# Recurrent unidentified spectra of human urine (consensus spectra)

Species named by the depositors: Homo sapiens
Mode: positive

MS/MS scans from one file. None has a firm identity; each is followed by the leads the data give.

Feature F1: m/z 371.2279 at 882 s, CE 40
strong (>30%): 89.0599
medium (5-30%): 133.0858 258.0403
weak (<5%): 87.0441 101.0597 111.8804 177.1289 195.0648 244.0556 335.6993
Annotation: Likely Octaethylene glycol, OCCOCCOCCOCCOCCOCCOCCOCCO (C16H34O9, [M+H]+). Class: Organooxygen compounds. (p = 0.77).
Peak assignments: 87.0441 C4H7O2+ | 89.0599 C4H9O2+ | 133.0858 C6H13O3+ | 195.0648 C10H11O4+
Structure candidates for C16H34O9 [M+H]+, most likely first: Octaethylene glycol, OCCOCCOCCOCCOCCOCCOCCOCCO, p=0.77 | none of these, p=0.23

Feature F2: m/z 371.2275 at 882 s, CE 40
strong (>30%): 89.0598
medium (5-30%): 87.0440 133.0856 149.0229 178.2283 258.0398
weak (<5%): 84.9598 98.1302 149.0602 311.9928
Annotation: Tentatively Octaethylene glycol, OCCOCCOCCOCCOCCOCCOCCOCCO (C16H34O9, [M+H]+). A better scan would help confirm this. (p = 0.62).
Peak assignments: 87.0440 C4H7O2+ | 89.0598 C4H9O2+ | 133.0856 C6H13O3+ | 149.0229 C8H5O3+ | 149.0602 C9H9O2+
Structure candidates for C16H34O9 [M+H]+, most likely first: Octaethylene glycol, OCCOCCOCCOCCOCCOCCOCCOCCO, p=0.62 | none of these, p=0.38

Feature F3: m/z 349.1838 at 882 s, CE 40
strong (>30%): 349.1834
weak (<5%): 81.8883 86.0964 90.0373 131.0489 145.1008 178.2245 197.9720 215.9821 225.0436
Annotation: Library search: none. No confident formula. Low-mass fragments fit 131.0489 C9H7O+, 86.0964 C5H12N+.

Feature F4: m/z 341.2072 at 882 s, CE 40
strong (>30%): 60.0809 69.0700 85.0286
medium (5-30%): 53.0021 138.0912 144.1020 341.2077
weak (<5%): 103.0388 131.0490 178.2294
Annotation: C17H29N2O5+; most likely C17H28N2O5 as [M+H]+. No structure assigned. A better scan would help confirm this. (p = 0.75).
Peak assignments: 53.0021 C3HO+ | 60.0809 C3H10N+ | 69.0700 C5H9+ | 85.0286 C4H5O2+ | 103.0388 C4H7O3+ | 138.0912 C8H12NO+ | 144.1020 C7H14NO2+ | 341.2077 C17H29N2O5+ (precursor)

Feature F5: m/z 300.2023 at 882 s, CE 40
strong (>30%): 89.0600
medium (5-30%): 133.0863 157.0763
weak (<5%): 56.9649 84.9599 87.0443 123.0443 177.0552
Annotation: Likely Hexaethylene glycol, OCCOCCOCCOCCOCCOCCO (C12H26O7, [M+NH4]+). Class: Organooxygen compounds. (p = 0.85).
Peak assignments: 89.0600 C4H9O2+ | 133.0863 C6H13O3+
Structure candidates for C12H26O7 [M+NH4]+, most likely first: Hexaethylene glycol, OCCOCCOCCOCCOCCOCCO, p=0.85 | none of these, p=0.15

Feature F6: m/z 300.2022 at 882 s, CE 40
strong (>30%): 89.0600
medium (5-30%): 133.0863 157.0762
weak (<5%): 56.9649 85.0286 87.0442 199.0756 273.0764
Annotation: Likely Hexaethylene glycol, OCCOCCOCCOCCOCCOCCO (C12H26O7, [M+NH4]+). Class: Organooxygen compounds. (p = 0.85).
Peak assignments: 85.0286 C4H5O2+ | 89.0600 C4H9O2+ | 133.0863 C6H13O3+
Structure candidates for C12H26O7 [M+NH4]+, most likely first: Hexaethylene glycol, OCCOCCOCCOCCOCCOCCO, p=0.85 | none of these, p=0.15

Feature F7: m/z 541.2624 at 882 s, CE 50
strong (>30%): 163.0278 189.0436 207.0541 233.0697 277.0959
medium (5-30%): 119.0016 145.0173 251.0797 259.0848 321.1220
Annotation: Best ion formula, uncertain: C22H46KO12+. Another ion of the same compound would help confirm this. Some main peaks are unassigned, so the spectrum may be mixed.

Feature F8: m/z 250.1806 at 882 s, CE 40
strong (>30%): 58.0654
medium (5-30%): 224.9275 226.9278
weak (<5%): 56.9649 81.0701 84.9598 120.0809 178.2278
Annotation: Tentatively N,O-Desmethyltramadol, CN(C)CC1CCCCC1(O)c1cccc(O)c1 (C15H23NO2, [M+H]+). (p = 0.67).
Peak assignments: 58.0654 C3H8N+
Structure candidates for C15H23NO2 [M+H]+, most likely first: N,O-Desmethyltramadol, CN(C)CC1CCCCC1(O)c1cccc(O)c1, p=0.67 | none of these, p=0.33

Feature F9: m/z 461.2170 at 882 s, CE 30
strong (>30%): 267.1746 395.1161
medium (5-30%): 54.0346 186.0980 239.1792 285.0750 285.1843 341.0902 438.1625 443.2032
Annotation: The ion is C25H33O8+. A better scan would help confirm this. (p = 0.96).
Peak assignments: 239.1792 C18H23+ | 267.1746 C19H23O+

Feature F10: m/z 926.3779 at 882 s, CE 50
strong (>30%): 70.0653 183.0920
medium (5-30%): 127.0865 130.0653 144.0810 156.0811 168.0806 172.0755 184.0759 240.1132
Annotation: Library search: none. No confident formula. Low-mass fragments fit 172.0755 C11H10NO+, 156.0811 C11H10N+, 144.0810 C10H10N+, 130.0653 C9H8N+, 127.0865 C6H11N2O+, 70.0653 C4H8N+.

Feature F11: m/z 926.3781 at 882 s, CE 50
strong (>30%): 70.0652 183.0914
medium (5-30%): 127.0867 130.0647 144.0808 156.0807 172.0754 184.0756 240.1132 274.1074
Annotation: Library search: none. No confident formula. Low-mass fragments fit 156.0807 C11H10N+, 144.0808 C10H10N+, 127.0867 C6H11N2O+, 70.0652 C4H8N+.

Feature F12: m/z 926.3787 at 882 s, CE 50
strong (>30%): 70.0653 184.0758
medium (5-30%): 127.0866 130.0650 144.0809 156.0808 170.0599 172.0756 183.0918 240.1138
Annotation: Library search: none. No confident formula. Low-mass fragments fit 172.0756 C11H10NO+, 156.0808 C11H10N+, 144.0809 C10H10N+, 130.0650 C9H8N+, 127.0866 C6H11N2O+, 70.0653 C4H8N+.

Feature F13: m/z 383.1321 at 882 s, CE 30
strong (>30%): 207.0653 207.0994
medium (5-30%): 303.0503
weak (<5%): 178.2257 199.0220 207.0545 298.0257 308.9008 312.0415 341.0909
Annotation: C16H24NaO9+; most likely C16H24O9 as [M+Na]+. No structure assigned. A better scan would help confirm this. (p = 0.86).
Peak assignments: 199.0220 C6H8NaO6+ | 207.0653 C11H11O4+ | 207.0994 C10H16NaO3+

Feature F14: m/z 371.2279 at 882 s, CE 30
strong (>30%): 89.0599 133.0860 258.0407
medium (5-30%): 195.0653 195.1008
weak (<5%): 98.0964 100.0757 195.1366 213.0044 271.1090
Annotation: Tentatively Octaethylene glycol, OCCOCCOCCOCCOCCOCCOCCOCCO (C16H34O9, [M+H]+). (p = 0.67).
Peak assignments: 89.0599 C4H9O2+ | 133.0860 C6H13O3+ | 195.0653 C10H11O4+
Structure candidates for C16H34O9 [M+H]+, most likely first: Octaethylene glycol, OCCOCCOCCOCCOCCOCCOCCOCCO, p=0.67 | none of these, p=0.33

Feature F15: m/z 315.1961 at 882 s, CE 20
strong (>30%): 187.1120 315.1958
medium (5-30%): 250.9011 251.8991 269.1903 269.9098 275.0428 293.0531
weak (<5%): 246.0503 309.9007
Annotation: [M+H]+ of C20H26O3; a weak lead is CC(C)c1ccc2c(c1)C(=O)CC1C(C)(C(=O)O)CCCC21C or something close to it. Class: Prenol lipids. (p = 0.68).
Peak assignments: 187.1120 C13H15O+ | 269.1903 C19H25O+ loss of CH2O2 | 315.1958 C20H27O3+ (precursor)
Structure candidates for C20H26O3 [M+H]+, most likely first: CC(C)c1ccc2c(c1)C(=O)CC1C(C)(C(=O)O)CCCC21C, p=0.46 | CC(C)c1ccc2c(c1)C(=O)CC1C(C)(OC=O)CCCC21C, p=0.05 | 12-Oxograndiflorenic acid, C=C1CC23CCC4C(C)(C(=O)O)CCCC4(C)C2=CC(=O)C1C3, p=0.03 | CC(C)c1ccc2c(c1)C(=O)CC1(C)C(C(=O)O)CCCC21C, p=0.03 | C=CCOc1ccc2c(c1)C1(C)CCCC(C)(C(=O)O)C1CC2, p=0.03 | none of these, p=0.40

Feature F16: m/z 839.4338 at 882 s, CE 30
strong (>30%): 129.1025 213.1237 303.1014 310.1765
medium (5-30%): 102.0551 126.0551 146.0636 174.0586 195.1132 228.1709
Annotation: Best ion formula, uncertain: C38H63N8O11S+. (p = 0.73).
Peak assignments: 102.0551 C4H8NO2+ | 126.0551 C6H8NO2+ | 129.1025 C6H13N2O+ | 146.0636 C6H12NOS+ | 174.0586 C7H12NO2S+ | 228.1709 C11H22N3O2+ | 310.1765 C15H24N3O4+

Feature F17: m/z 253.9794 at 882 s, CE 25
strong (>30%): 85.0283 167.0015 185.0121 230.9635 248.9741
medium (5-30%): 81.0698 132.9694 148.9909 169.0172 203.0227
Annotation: Likely metal adduct ion. (p = 0.60)

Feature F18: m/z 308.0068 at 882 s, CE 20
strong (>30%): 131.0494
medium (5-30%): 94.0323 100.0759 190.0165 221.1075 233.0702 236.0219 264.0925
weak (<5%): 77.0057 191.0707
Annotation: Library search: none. Tentative formulas, best first: C9H15BrN3O2S+, score 0.13. Low-mass fragments fit 100.0759 C5H10NO+.

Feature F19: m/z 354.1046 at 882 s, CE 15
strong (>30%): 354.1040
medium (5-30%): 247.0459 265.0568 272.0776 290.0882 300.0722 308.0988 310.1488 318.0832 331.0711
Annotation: C13H24NO6S2+; most likely C13H23NO6S2 as [M+H]+. No structure assigned. Class: Carboxylic acids and derivatives. A better scan would help confirm this. (p = 0.92).
Peak assignments: 247.0459 C10H15O3S2+ | 265.0568 C10H17O4S2+ loss of C3H7NO2 | 272.0776 C12H18NO2S2+ loss of CH6O4 | 290.0882 C12H20NO3S2+ loss of CH2O2 + H2O | 300.0722 C13H18NO3S2+ loss of 3 H2O | 308.0988 C12H22NO4S2+ loss of CH2O2 | 318.0832 C13H20NO4S2+ loss of 2 H2O | 354.1040 C13H24NO6S2+ (precursor)

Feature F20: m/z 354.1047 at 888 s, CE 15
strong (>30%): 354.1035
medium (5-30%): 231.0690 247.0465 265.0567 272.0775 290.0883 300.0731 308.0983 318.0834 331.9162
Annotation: C13H24NO6S2+; most likely C13H23NO6S2 as [M+H]+. No structure assigned. Class: Carboxylic acids and derivatives. A better scan would help confirm this. (p = 0.93).
Peak assignments: 231.0690 C10H15O4S+ | 247.0465 C10H15O3S2+ | 265.0567 C10H17O4S2+ loss of C3H7NO2 | 272.0775 C12H18NO2S2+ loss of CH6O4 | 290.0883 C12H20NO3S2+ loss of CH2O2 + H2O | 300.0731 C13H18NO3S2+ loss of 3 H2O | 308.0983 C12H22NO4S2+ loss of CH2O2 | 318.0834 C13H20NO4S2+ loss of 2 H2O | 354.1035 C13H24NO6S2+ (precursor)

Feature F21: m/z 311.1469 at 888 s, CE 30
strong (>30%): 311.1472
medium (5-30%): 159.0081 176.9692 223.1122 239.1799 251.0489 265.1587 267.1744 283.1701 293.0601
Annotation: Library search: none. No confident formula.

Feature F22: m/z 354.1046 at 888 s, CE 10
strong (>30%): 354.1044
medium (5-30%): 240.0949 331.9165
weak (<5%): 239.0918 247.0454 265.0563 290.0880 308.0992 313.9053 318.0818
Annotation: The ion is C13H24NO6S2+. A better scan would help confirm this.

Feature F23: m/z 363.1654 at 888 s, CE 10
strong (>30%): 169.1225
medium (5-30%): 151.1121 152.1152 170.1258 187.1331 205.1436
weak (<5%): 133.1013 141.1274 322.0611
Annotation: C16H27O9+; most likely C16H26O9 as [M+H]+. No structure assigned. (p = 0.72).
Peak assignments: 133.1013 C10H13+ | 151.1121 C10H15O+ | 169.1225 C10H17O2+ | 187.1331 C10H19O3+ | 205.1436 C10H21O4+

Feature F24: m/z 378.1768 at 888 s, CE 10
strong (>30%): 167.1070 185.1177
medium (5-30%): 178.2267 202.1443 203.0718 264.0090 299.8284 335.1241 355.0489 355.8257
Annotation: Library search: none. Tentative formulas, best first: C16H28NO9+, score 0.12. Low-mass fragments fit 167.1070 C10H15O2+.

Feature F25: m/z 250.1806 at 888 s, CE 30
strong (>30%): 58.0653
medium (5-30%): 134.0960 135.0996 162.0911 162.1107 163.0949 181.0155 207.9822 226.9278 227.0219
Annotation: C15H24NO2+; most likely C15H23NO2 as [M+H]+. No structure assigned. (p = 0.88).
Peak assignments: 58.0653 C3H8N+ | 134.0960 C9H12N+ | 162.0911 C10H12NO+ loss of C5H12O
Structure candidates for C15H23NO2 [M+H]+, most likely first: N,O-Desmethyltramadol, CN(C)CC1CCCCC1(O)c1cccc(O)c1, p=0.41 | COc1cccc(C2(O)CCCC2CN(C)C)c1, p=0.03 | none of these, p=0.56

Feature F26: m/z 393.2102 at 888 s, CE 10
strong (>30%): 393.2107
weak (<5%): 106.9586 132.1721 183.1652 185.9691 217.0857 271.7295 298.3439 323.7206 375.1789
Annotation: Best ion formula, uncertain: C16H34NaO9+. Another ion of the same compound would help confirm this.

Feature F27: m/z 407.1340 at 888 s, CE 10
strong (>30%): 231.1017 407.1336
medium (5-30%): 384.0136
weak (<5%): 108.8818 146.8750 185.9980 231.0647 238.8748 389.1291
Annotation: Best ion formula, uncertain: C20H23O9+. (p = 0.81).
Peak assignments: 231.0647 C13H11O4+ | 231.1017 C14H15O3+ | 407.1336 C20H23O9+ (precursor)
Structure candidates for C20H22O9 [M+H]+, most likely first: C=C1Oc2cc(OC3OC(C(=O)O)C(O)C(O)C3O)c(O)cc2C2=C1CCCC2, p=0.16 | O=C(O)C1OC(Oc2cccc(CCc3cc(O)cc(O)c3)c2)C(O)C(O)C1O, p=0.03 | none of these, p=0.81

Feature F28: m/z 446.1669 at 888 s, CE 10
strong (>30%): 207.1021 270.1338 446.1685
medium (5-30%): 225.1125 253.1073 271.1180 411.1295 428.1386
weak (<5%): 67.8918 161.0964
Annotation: Best ion formula, uncertain: C19H28NO11+. A better scan would help confirm this. (p = 0.79).
Peak assignments: 161.0964 C11H13O+ | 207.1021 C12H15O3+ | 225.1125 C12H17O4+ | 253.1073 C13H17O5+ | 270.1338 C13H20NO5+ | 271.1180 C13H19O6+ | 411.1295 C19H23O10+ loss of H2O + NH3 | 446.1685 C19H28NO11+ (precursor)

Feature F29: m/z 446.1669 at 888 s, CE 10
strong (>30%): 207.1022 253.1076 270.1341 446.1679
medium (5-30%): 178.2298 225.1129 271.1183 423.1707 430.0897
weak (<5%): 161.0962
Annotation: Best ion formula, uncertain: C19H28NO11+. A better scan would help confirm this. (p = 0.79).
Peak assignments: 161.0962 C11H13O+ | 207.1022 C12H15O3+ | 225.1129 C12H17O4+ | 253.1076 C13H17O5+ | 270.1341 C13H20NO5+ | 271.1183 C13H19O6+ | 446.1679 C19H28NO11+ (precursor)

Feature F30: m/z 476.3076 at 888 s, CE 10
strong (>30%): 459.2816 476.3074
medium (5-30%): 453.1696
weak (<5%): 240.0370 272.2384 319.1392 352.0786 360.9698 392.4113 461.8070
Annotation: Likely decaethylene glycol, OCCOCCOCCOCCOCCOCCOCCOCCOCCOCCO (C20H42O11, [M+NH4]+). A better scan would help confirm this. (p = 0.86).
Peak assignments: 459.2816 C20H43O11+ loss of NH3 | 476.3074 C20H46NO11+ (precursor)
Structure candidates for C20H42O11 [M+NH4]+, most likely first: decaethylene glycol, OCCOCCOCCOCCOCCOCCOCCOCCOCCOCCO, p=0.86 | none of these, p=0.14

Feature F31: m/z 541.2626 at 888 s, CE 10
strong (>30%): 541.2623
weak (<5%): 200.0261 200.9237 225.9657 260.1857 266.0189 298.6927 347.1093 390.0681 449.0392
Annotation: Best ion formula, uncertain: C22H46KO12+. Another ion of the same compound would help confirm this.

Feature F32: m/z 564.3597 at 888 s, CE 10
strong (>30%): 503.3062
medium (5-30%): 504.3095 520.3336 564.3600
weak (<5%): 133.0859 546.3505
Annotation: Likely dodecaethylene glycol, OCCOCCOCCOCCOCCOCCOCCOCCOCCOCCOCCOCCO (C24H50O13, [M+NH4]+). A better scan would help confirm this. (p = 0.79).
Peak assignments: 503.3062 C22H47O12+ loss of C2H7NO | 546.3505 C24H52NO12+ loss of H2O | 564.3600 C24H54NO13+ (precursor)
Structure candidates for C24H50O13 [M+NH4]+, most likely first: dodecaethylene glycol, OCCOCCOCCOCCOCCOCCOCCOCCOCCOCCOCCOCCO, p=0.79 | none of these, p=0.21

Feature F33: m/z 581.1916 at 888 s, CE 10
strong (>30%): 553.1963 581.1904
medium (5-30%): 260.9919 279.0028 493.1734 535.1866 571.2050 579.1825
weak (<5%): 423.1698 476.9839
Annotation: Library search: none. Tentative formulas, best first: C25H33N4O10S+, score 0.15. Neutral losses: CO to 553.1963, CH2O2 to 535.1866.

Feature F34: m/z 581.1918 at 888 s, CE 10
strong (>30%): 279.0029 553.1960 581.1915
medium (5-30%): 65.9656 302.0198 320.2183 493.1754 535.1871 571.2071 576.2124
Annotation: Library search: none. Tentative formulas, best first: C25H33N4O10S+, score 0.10. Neutral losses: CO to 553.1960, CH2O2 to 535.1871.
